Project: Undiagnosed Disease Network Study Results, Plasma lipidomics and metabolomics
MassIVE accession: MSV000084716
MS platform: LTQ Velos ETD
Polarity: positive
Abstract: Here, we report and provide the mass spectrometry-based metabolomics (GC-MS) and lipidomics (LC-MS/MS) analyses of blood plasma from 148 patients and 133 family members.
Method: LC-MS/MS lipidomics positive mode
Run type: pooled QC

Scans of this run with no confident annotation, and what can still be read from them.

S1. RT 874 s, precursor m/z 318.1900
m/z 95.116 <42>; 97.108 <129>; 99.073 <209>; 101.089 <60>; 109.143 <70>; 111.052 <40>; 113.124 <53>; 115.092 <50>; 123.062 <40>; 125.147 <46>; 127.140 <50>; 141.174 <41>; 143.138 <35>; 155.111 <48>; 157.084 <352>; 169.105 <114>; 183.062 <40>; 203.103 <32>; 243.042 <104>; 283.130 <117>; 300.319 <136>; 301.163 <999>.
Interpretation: Tentative composition C15H28NO6+. A better scan would help confirm this.

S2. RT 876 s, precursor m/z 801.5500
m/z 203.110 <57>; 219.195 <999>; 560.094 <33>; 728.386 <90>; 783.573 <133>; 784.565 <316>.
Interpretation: Tentatively Irganox 3114, CC(C)(C)c1cc(Cn2c(=O)n(Cc3cc(C(C)(C)C)c(O)c(C(C)(C)C)c3)c(=O)n(Cc3cc(C(C)(C)C)c(O)c(C(C)(C)C)c3)c2=O)cc(C(C)(C)C)c1O or a related isomer (C48H69N3O6, [M+NH4]+). A better scan would help confirm this. Estimated probability 0.59.
Candidates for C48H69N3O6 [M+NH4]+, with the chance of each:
  Irganox 3114, CC(C)(C)c1cc(Cn2c(=O)n(Cc3cc(C(C)(C)C)c(O)c(C(C)(C)C)c3)c(=O)n(Cc3cc(C(C)(C)C)c(O)c(C(C)(C)C)c3)c2=O)cc(C(C)(C)C)c1O (24%)
  other (76%)
Fragment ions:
  219.195 = C12H27O3+

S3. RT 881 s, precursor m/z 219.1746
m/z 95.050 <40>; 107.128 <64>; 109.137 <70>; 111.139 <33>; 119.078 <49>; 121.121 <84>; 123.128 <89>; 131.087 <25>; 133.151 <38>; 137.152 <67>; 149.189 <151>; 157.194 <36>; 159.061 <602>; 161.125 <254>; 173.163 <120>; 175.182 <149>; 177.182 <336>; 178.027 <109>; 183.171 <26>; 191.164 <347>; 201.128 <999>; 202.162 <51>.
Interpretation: Tentative composition C15H23O+. A better scan would help confirm this. Some main peaks are unassigned, so the spectrum may be mixed.

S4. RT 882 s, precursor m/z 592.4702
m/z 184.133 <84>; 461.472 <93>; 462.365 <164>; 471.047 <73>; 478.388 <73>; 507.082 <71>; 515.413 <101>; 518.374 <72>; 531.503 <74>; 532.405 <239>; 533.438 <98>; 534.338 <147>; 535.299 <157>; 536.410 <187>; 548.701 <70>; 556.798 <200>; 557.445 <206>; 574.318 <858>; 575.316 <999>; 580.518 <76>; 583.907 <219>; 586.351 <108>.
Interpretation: Composition C32H67NO6P+; not identified further. A better scan would help confirm this.

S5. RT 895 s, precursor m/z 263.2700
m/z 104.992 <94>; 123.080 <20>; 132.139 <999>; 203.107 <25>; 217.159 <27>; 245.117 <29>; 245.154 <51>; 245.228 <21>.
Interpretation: Tentative composition C14H35N2O2+. Estimated probability 0.74.
Fragment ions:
  132.139 = C7H18NO+

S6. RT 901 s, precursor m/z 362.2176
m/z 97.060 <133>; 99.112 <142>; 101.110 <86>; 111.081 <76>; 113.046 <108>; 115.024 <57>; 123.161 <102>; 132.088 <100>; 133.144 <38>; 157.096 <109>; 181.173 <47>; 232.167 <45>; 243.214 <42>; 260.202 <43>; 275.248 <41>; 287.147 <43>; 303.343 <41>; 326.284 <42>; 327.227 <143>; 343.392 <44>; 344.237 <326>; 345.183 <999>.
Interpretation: Composition C17H32NO7+; not identified further. A better scan would help confirm this.

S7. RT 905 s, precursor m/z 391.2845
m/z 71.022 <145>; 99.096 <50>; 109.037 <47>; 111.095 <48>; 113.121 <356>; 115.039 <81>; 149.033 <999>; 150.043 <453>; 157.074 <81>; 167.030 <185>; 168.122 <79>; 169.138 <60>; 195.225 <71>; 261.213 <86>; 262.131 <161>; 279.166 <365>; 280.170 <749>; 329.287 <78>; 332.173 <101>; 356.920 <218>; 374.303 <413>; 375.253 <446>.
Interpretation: Tentative composition C24H39O4+. Some main peaks are unassigned, so the spectrum may be mixed.

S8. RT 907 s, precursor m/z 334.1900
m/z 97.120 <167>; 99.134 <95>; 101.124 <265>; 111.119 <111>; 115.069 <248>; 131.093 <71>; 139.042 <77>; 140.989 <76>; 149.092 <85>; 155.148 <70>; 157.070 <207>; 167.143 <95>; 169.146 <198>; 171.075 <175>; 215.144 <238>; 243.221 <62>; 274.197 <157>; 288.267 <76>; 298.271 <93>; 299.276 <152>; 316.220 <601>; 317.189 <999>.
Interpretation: By mass alone: 167.143 C11H19O+, 149.092 C5H13N2O3+.

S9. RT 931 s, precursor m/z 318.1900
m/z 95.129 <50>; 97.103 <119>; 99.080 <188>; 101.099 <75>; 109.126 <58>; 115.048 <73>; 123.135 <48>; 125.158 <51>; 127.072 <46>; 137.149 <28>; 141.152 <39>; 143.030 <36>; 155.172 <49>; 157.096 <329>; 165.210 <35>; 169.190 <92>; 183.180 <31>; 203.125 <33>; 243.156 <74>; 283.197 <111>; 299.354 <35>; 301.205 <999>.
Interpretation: Composition C15H28NO6+; not identified further. A better scan would help confirm this. Some main peaks are unassigned, so the spectrum may be mixed.

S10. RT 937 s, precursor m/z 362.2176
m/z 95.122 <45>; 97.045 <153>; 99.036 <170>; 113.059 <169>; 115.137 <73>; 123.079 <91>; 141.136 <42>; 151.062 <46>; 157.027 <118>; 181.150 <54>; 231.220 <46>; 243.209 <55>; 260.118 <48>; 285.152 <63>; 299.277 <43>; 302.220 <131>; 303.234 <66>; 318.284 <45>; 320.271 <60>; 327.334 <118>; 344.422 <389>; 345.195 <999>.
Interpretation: Composition C17H32NO7+; not identified further. A better scan would help confirm this.

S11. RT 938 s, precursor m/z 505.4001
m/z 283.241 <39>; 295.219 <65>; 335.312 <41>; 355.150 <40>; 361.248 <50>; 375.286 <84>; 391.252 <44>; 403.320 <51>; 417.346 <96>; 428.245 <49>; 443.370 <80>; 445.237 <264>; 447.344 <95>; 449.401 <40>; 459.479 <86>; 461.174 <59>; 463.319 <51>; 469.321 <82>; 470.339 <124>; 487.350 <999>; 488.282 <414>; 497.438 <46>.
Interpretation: Tentative composition C30H53N2O4+. A better scan would help confirm this.

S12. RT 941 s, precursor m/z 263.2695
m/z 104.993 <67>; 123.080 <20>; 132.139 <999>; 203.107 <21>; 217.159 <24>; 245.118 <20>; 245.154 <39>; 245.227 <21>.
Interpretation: Tentative composition C14H35N2O2+. Estimated probability 0.74.
Fragment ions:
  132.139 = C7H18NO+

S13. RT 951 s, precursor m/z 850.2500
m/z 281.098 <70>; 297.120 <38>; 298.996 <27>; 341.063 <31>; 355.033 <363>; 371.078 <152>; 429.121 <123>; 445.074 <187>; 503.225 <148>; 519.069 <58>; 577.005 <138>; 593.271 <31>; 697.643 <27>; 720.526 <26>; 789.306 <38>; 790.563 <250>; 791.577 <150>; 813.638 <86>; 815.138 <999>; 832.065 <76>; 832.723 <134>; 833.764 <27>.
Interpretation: Likely siloxane background ion. A better scan would help confirm this. Estimated probability 0.93.

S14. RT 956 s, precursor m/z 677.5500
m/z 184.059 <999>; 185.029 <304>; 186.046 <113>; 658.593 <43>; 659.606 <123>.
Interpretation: Tentative composition C37H76N2O6P+. What was isolated is the M+2 isotope of that ion.

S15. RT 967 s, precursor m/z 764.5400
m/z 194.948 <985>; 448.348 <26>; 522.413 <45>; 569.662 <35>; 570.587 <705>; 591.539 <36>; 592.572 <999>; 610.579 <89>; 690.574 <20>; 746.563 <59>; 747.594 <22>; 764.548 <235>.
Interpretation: Tentative composition C40H79NO10P+.
Fragment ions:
  764.548 = C40H79NO10P+ (precursor)
  610.579 = C38H76NO4+
